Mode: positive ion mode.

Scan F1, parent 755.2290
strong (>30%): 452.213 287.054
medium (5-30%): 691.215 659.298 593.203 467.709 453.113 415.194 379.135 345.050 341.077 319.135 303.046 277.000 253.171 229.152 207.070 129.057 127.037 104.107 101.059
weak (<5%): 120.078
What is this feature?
Precursor loses CH2O2 + H2O to 691.215. Small ions: 104.107 C5H14NO+. Often a marker: 104.107 (choline); isomers are possible. Retention time: 4.2 min.

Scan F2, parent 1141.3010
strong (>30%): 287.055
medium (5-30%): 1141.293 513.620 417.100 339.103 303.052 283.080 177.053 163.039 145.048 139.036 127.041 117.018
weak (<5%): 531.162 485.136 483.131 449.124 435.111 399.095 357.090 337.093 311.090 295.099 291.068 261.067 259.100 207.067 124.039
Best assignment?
Best ion formula, uncertain: C53H57O28+. (p = 0.57). Retention time: 4.3 min.
Peak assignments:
117.018: C4H5O4+
145.048: C6H9O4+
163.039: C9H7O3+
177.053: C10H9O3+
259.100: C8H19O9+
283.080: C13H15O7+
287.055: C15H11O6+
303.052: C8H15O12+
339.103: C23H15O3+
417.100: C17H21O12+
435.111: C17H23O13+
1141.293: C53H57O28+ precursor
Candidates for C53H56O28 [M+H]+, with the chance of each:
13% COc1cc(C=CC(=O)OCC2OC(OC3C(Oc4c(-c5ccc(O)cc5)oc5cc(OC6OC(CO)C(O)C(O)C6O)cc(O)c5c4=O)OC(COC(=O)C=Cc4ccc(O)c(O)c4)C(O)C3O)C(O)C(O)C2O)cc(OC)c1O
87% none of these

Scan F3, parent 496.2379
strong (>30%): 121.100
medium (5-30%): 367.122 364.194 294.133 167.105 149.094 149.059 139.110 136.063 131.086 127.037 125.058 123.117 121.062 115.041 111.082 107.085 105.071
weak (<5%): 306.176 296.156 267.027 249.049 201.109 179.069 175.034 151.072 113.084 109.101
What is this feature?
Best ion formula, uncertain: C21H38NO12+. (p = 0.54). Retention time: 4.3 min.
Peak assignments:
107.085: C8H11+
109.101: C8H13+
123.117: C9H15+
125.058: C7H9O2+
131.086: C10H11+
139.110: C9H15O+
149.059: C9H9O2+
149.094: C10H13O+
167.105: C10H15O2+
179.069: C10H11O3+
364.194: C16H30NO8+
367.122: C14H23O11+

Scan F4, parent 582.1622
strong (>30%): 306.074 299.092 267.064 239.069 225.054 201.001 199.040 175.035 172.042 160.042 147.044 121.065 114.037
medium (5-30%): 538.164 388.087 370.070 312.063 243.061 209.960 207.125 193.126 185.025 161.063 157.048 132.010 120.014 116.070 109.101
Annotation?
Small ions: 116.070 C5H10NO2+, 109.101 C8H13+. Retention time: 4.4 min.

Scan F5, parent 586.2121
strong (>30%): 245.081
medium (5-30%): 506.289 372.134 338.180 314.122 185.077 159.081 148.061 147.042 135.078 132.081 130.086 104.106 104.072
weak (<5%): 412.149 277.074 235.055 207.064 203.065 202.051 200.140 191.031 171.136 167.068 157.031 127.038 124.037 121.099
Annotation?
Likely formula C26H32O14 ([M+NH4]+, ion C26H36NO14+). (p = 0.74). Retention time: 4.4 min.
Peak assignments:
147.042: C9H7O2+
159.081: C11H11O+
245.081: C14H13O4+
314.122: C14H20NO7+
338.180: C14H28NO8+

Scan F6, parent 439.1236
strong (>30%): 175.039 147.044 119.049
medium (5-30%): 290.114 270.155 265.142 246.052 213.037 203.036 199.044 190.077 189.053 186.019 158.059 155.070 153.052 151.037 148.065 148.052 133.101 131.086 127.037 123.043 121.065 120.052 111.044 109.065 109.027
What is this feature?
Best ion formula, uncertain: C20H23O11+. (p = 0.81). Retention time: 4.4 min.
Peak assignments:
109.027: C6H5O2+
109.065: C7H9O+
111.044: C6H7O2+
119.049: C8H7O+
121.065: C8H9O+
123.043: C7H7O2+
131.086: C10H11+
147.044: C9H7O2+
151.037: C8H7O3+
155.070: C8H11O3+
175.039: C10H7O3+
189.053: C11H9O3+
199.044: C5H11O8+
213.037: C9H9O6+

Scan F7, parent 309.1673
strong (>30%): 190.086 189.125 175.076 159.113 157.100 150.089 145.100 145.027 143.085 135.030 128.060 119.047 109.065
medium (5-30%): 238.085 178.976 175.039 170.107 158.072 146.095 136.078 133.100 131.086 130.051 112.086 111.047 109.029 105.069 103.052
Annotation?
Small ions: 143.085 C11H11+, 131.086 C10H11+, 109.029 C6H5O2+, 105.069 C8H9+. Retention time: 4.4 min.

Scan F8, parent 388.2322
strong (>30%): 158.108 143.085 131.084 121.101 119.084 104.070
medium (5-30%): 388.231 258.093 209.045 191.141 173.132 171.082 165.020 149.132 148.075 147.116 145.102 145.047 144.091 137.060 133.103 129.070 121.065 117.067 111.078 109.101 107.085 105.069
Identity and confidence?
Small ions: 145.102 C11H13+, 143.085 C11H11+, 129.070 C10H9+, 121.065 C8H9O+, 109.101 C8H13+, 105.069 C8H9+, 104.070 C4H10NO2+. Retention time: 4.4 min.

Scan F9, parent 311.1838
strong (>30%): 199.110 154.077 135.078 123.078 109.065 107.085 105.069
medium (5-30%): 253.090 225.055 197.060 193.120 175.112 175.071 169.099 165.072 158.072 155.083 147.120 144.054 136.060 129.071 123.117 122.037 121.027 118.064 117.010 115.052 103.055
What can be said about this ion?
Small ions: 123.117 C9H15+, 105.069 C8H9+, 103.055 C8H7+. Retention time: 4.5 min.

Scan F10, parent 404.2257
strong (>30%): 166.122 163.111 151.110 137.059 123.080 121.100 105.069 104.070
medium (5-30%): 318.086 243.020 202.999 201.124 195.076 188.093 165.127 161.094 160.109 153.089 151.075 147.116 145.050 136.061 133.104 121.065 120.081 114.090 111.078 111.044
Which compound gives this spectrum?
Small ions: 120.081 C8H10N+, 105.069 C8H9+, 104.070 C4H10NO2+. Often a marker: 120.081 (phenylalanine immonium); isomers are possible. Ranked ion formulas (unconfirmed): C19H34NO8+ 0.28. Retention time: 4.5 min.

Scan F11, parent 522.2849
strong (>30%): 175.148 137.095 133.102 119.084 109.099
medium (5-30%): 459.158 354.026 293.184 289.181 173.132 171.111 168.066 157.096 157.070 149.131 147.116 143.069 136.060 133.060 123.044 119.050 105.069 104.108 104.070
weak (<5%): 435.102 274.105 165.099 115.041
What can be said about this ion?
Small ions: 173.132 C13H17+, 105.069 C8H9+, 104.108 C5H14NO+, 104.070 C4H10NO2+. Retention time: 4.5 min.

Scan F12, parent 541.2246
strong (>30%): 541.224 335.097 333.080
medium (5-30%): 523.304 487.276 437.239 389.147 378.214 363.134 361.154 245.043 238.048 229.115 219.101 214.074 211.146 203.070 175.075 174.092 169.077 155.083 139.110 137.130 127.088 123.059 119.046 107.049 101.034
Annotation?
Small ions: 127.088 C6H11N2O+. Ranked ion formulas (unconfirmed): C22H33N6O10+ 0.11; C28H31F2N4O5+ 0.09. Retention time: 4.5 min.

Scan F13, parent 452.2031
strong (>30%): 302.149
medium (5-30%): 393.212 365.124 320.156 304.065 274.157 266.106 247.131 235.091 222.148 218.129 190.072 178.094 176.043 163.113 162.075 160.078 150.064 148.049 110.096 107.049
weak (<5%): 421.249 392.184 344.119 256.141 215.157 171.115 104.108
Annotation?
Best ion formula, uncertain: C21H30N3O8+. (p = 0.57). Retention time: 4.5 min.
Peak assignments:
104.108: C5H14NO+
107.049: C7H7O+
110.096: C7H12N+
148.049: C7H6N3O+
150.064: C7H8N3O+
162.075: C6H12NO4+
190.072: C7H12NO5+
218.129: C12H16N3O+
222.148: C13H20NO2+
235.091: C8H15N2O6+
247.131: C15H19O3+
274.157: C20H20N+
302.149: C16H20N3O3+
Candidates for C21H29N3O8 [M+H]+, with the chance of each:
20% O=C(O)CCCCCCCC(=O)Cc1cnc2ccn(C3OC(CO)C(O)C3O)c(=O)n12
80% none of these

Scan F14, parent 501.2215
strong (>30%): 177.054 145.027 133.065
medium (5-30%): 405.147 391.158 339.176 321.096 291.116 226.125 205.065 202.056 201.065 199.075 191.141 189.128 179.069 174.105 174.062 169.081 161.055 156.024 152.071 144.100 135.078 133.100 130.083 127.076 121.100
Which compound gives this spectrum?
Small ions: 152.071 C8H10NO2+, 127.076 C7H11O2+. Retention time: 4.5 min.

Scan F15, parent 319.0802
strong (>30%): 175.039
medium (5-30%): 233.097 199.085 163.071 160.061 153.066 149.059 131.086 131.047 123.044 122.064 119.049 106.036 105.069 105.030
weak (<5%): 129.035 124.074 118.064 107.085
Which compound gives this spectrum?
Small ions: 131.086 C10H11+, 105.069 C8H9+. Retention time: 4.5 min.

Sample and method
Organism or sample type: Oldenlandia diffusa
Mass spectrometer: 6545 Q-TOF LC/MS
Preparation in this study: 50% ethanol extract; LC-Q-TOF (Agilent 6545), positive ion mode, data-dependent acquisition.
Extract: 50% ethanol
Material: herbal medicine (traditional Chinese medicine) extract
Data set: TCM BHSSC 50% EtOH extract Positive ion data
Repository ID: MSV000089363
